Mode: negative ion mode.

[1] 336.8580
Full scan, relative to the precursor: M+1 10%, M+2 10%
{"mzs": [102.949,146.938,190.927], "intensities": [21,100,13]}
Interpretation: Likely inorganic or metal-containing ion. Elutes at 2.1 min. Energy setting: 30.

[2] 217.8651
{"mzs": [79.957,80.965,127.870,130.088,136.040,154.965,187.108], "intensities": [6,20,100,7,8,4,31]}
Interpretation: Likely inorganic or metal-containing ion. Elutes at 2.1 min. Energy setting: 30.

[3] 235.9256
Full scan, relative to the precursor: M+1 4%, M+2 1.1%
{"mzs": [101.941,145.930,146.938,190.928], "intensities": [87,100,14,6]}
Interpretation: Likely inorganic or metal-containing ion. Elutes at 2.1 min. Energy setting: 30.

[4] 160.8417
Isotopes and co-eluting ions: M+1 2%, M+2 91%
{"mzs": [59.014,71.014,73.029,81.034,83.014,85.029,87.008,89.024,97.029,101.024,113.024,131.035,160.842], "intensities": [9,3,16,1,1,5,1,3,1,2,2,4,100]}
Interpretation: Unassigned. Elutes at 2.1 min. Energy setting: 30.

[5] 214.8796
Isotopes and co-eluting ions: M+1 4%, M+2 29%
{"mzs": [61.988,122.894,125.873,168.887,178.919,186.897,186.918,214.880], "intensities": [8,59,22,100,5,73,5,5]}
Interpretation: Likely inorganic or metal-containing ion. Elutes at 2.1 min. Energy setting: 30.

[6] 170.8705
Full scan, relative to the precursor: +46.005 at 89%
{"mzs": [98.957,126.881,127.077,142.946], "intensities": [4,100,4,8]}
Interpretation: Likely inorganic or metal-containing ion. Elutes at 2.1 min. Energy setting: 30.

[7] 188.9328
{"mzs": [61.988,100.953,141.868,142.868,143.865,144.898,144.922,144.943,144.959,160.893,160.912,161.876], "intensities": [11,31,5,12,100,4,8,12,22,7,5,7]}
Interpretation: Likely inorganic or metal-containing ion. The spectrum may be mixed. Elutes at 2.1 min. Energy setting: 30.

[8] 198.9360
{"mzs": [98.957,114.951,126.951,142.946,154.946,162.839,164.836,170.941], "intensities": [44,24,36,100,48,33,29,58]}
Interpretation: Likely inorganic or metal-containing ion. Elutes at 2.1 min. Energy setting: 30.

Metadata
Sample origin: Mus musculus
Instrument: Thermo Orbitrap Exploris 120
Extract: 80% methanol-water
Treatment: sodium fluoride (gavage)
Time: 8 weeks
Material: ileal contents
Dose: 12 mg/kg
Strain: C57BL/6J
Title: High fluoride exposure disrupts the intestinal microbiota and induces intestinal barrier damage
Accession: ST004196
